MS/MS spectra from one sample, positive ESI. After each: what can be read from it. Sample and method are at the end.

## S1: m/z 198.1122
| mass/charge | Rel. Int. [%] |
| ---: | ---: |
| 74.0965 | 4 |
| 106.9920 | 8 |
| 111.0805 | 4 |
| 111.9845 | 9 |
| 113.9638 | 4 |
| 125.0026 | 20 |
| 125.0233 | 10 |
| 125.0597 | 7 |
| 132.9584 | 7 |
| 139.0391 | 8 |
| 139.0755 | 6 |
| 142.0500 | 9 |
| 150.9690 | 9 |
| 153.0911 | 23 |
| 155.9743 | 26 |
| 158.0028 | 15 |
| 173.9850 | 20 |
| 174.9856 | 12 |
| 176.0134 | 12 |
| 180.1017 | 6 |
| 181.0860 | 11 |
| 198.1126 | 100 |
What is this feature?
Ion formula probably C10H16NO3+. This scan alone may not settle the call. tR 2.4 min.

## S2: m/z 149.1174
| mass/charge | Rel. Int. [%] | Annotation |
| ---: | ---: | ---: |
| 56.0498 | 3 |  |
| 57.0338 | 6 | C3H5O+ (C4H12O2 lost) |
| 59.0494 | 79 | C3H7O+ (C4H10O2 lost) |
| 60.0527 | 3 |  |
| 73.0649 | 100 | C4H9O+ (C3H8O2 lost) |
| 74.0683 | 5 |  |
| 75.0441 | 3 |  |
| 93.0700 | 5 |  |
| 97.0078 | 6 |  |
| 104.0528 | 6 |  |
| 105.0335 | 5 |  |
| 107.0855 | 4 |  |
| 120.0232 | 3 |  |
| 121.0285 | 8 |  |
| 122.0193 | 7 |  |
| 122.0601 | 4 |  |
| 130.0083 | 3 |  |
| 131.0493 | 3 |  |
| 132.0037 | 3 |  |
| 133.0320 | 3 |  |
| 140.0301 | 4 |  |
What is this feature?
Ion formula probably C7H17O3+. The call may need more than this one scan. tR 2.4 min.

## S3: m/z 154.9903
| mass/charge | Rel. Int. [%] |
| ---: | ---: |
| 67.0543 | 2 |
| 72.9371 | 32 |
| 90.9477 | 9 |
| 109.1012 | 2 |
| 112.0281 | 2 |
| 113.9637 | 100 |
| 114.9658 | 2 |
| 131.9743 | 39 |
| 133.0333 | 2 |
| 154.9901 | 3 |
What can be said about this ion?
Reads as inorganic or metal-containing ion. tR 2.3 min.

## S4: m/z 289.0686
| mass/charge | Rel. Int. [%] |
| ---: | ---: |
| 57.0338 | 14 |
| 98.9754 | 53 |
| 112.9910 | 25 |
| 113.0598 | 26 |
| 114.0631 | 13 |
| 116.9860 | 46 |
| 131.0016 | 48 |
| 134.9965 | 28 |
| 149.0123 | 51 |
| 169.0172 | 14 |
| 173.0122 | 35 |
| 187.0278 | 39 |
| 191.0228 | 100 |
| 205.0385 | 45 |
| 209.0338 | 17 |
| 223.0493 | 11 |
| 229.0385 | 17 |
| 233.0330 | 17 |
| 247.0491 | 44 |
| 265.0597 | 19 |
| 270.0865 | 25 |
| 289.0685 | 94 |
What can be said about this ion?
Composition C10H18KO7+; not identified further. Another ion of the same compound would help confirm this. Much of the strong signal is not assigned to this ion. tR 2.4 min.

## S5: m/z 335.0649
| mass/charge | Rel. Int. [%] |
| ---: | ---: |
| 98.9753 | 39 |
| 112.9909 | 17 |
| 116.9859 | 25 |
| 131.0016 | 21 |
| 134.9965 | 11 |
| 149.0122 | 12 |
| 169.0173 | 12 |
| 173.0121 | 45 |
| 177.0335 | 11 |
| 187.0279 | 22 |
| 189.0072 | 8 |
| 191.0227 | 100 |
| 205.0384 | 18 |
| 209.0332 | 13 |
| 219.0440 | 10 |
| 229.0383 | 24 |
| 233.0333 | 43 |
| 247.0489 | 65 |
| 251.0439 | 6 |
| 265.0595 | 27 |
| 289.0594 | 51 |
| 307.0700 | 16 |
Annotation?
Reads as metal adduct ion. tR 2.3 min.

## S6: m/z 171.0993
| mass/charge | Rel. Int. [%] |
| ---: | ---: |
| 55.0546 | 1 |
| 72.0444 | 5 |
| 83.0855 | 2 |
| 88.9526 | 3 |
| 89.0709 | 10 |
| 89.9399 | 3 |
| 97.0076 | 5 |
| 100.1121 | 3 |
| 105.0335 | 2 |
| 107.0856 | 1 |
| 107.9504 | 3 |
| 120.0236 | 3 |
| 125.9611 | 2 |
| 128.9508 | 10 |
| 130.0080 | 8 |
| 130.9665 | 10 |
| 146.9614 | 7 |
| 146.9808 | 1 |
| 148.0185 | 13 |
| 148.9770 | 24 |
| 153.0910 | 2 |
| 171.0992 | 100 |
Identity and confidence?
Composition C7H16NaO3+; not identified further. Another ion of the same compound would help confirm this. tR 2.4 min.

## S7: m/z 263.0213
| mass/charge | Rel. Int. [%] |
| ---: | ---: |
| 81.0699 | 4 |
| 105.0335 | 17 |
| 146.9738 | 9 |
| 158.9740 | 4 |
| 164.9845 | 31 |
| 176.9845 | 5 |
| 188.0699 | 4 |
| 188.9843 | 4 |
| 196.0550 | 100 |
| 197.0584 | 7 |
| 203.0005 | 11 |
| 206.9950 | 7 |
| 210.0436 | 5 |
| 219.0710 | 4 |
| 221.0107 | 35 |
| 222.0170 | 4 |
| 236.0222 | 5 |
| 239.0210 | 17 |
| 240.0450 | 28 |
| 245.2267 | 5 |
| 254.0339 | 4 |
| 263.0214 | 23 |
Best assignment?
Probably not a sample metabolite as such: iron adduct ion, FeC8H15O6+. This scan alone may not settle the call. tR 2.3 min.

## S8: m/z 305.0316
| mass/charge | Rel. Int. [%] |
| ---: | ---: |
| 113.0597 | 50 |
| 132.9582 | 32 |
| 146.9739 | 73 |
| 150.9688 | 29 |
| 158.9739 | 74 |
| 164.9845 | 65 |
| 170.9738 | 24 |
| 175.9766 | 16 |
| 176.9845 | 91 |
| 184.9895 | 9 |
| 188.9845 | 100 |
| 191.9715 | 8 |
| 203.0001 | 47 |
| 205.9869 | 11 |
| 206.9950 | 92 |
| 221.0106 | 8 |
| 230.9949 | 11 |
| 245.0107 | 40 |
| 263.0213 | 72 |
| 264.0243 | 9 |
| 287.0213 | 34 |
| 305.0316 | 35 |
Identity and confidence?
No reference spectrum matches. Candidate ion formulas, none certain: C9H16NaO6P2+ (score 0.11, explains 98%). Precursor loses H2O to 287.0213, C2H2O to 263.0213, C2H4O2 to 245.0107, C6H10O4 to 158.9739. Small ions: 113.0597 C6H9O2+. tR 2.4 min.

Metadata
Organism: Baboon
Acquired on: Q Exactive
Preparation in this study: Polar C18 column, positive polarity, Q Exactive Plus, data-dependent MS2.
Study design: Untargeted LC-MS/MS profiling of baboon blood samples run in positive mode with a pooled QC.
Material: blood
Method: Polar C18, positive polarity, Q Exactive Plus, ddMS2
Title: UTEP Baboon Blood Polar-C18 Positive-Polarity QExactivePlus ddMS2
